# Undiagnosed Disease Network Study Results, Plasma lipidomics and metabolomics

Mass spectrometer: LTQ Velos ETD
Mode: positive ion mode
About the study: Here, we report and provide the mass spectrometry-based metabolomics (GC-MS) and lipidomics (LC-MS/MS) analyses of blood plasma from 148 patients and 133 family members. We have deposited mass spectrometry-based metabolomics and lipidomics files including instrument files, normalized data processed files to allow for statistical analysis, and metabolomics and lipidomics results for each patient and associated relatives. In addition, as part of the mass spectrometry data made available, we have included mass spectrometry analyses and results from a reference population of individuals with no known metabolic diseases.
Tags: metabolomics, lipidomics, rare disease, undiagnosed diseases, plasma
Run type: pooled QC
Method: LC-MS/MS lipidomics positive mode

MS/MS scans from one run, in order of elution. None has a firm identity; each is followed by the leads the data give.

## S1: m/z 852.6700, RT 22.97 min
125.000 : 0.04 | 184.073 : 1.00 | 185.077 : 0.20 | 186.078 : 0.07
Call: Tentatively the lipid PC O-42:5 (C50H92NO7P, [M+H]+). The selected precursor is its M+2 isotope peak. Confidence 0.70.

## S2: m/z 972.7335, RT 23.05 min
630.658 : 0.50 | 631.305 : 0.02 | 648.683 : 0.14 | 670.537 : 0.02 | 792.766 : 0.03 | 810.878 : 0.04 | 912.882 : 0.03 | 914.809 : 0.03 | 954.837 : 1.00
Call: Best ion formula, uncertain: C54H102NO13+. A better scan would help confirm this. Some main peaks are unassigned, so the spectrum may be mixed.

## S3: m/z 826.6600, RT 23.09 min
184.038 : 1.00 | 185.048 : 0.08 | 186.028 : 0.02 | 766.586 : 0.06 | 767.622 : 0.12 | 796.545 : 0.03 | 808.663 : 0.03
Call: Best ion formula, uncertain: C48H91NO7P+. The selected precursor is its M+2 isotope peak.

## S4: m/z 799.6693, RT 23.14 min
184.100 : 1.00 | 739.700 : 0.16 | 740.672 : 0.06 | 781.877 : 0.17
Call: Likely formula C46H91N2O6P ([M+H]+, ion C46H92N2O6P+). A better scan would help confirm this. Confidence 0.77.

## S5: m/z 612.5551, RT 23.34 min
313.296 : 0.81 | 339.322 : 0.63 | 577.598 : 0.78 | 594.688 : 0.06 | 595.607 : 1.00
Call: Composition C37H74NO5+; not identified further. A better scan would help confirm this. Some main peaks are unassigned, so the spectrum may be mixed.

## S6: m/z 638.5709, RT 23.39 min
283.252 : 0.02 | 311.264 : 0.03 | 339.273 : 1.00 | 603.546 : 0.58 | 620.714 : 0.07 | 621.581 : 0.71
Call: Best ion formula, uncertain: C39H76NO5+. Some main peaks are unassigned, so the spectrum may be mixed.

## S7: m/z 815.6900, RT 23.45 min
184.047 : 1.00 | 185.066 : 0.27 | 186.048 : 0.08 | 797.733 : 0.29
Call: Best ion formula, uncertain: C47H94N2O6P+. The selected precursor is its M+2 isotope peak.

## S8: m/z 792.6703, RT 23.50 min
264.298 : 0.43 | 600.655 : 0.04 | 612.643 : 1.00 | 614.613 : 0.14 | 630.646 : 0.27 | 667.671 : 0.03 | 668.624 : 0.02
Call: Likely the lipid HexCer 42:2;O2 (C48H91NO8, [M+H-H2O]+). Confidence 0.79.

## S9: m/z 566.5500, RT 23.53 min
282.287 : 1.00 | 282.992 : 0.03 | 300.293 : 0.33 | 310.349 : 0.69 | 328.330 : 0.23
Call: Best ion formula, uncertain: C36H72NO3+. Some main peaks are unassigned, so the spectrum may be mixed.

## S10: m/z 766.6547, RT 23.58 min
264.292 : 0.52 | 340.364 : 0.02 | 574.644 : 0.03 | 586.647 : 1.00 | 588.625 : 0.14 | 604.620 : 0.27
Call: Composition C46H88NO7+; not identified further. A better scan would help confirm this.

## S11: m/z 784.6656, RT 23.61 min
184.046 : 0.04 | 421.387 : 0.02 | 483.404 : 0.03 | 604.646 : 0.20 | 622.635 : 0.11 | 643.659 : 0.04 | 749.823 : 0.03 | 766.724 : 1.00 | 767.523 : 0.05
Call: Composition C46H90NO8+; not identified further. A better scan would help confirm this. Some main peaks are unassigned, so the spectrum may be mixed.

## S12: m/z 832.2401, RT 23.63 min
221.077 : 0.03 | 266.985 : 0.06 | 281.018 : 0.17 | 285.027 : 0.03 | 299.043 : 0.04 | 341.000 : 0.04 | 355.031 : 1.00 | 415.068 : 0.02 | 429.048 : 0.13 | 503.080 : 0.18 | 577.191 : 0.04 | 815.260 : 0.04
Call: Reads as siloxane background ion. A better scan would help confirm this. Confidence 0.93.

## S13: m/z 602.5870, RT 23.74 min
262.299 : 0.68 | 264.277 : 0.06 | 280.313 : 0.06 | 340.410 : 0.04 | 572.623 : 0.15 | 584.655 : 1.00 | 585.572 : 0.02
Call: Composition C40H76NO2+; not identified further. A better scan would help confirm this. Some main peaks are unassigned, so the spectrum may be mixed.

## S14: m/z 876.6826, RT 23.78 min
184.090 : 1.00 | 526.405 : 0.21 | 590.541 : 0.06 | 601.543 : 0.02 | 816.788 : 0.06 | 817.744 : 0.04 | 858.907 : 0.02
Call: Best ion formula, uncertain: C52H95NO7P+. A better scan would help confirm this.

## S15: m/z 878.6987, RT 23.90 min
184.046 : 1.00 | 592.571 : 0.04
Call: Best ion formula, uncertain: C52H97NO7P+. A better scan would help confirm this.

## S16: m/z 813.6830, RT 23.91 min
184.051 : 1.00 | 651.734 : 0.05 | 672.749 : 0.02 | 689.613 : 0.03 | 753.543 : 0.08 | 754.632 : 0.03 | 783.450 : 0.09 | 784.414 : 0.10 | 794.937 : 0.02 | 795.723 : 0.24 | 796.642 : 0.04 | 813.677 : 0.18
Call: Best ion formula, uncertain: C47H94N2O6P+. A better scan would help confirm this.

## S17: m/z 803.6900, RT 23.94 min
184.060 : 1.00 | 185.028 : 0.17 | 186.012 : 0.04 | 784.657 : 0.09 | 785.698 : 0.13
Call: Best ion formula, uncertain: C46H94N2O6P+. The selected precursor is its M+2 isotope peak.

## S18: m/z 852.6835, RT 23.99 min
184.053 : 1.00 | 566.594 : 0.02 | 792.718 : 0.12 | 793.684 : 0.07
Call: Best ion formula, uncertain: C50H95NO7P+. A better scan would help confirm this.

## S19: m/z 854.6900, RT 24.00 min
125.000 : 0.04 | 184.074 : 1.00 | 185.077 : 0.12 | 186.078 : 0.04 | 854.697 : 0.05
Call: Tentatively the lipid PC O-42:4 (C50H94NO7P, [M+H]+). The selected precursor is its M+2 isotope peak. Confidence 0.64.

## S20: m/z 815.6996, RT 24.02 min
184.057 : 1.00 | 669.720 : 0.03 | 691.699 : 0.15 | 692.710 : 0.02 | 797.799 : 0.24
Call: Composition C47H96N2O6P+; not identified further. Some main peaks are unassigned, so the spectrum may be mixed.

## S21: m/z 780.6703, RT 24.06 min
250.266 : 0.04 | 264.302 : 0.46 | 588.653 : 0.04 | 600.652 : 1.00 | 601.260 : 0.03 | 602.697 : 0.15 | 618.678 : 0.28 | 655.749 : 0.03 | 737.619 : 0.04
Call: Best ion formula, uncertain: C47H90NO7+. A better scan would help confirm this.

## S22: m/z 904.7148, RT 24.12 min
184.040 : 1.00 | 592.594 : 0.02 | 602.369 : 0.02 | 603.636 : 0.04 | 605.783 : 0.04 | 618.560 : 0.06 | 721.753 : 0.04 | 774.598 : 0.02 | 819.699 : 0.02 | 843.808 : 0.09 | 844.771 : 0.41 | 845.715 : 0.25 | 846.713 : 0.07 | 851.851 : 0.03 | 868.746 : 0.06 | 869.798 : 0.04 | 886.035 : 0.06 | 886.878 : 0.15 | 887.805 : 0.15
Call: Best ion formula, uncertain: C54H99NO7P+. A better scan would help confirm this.
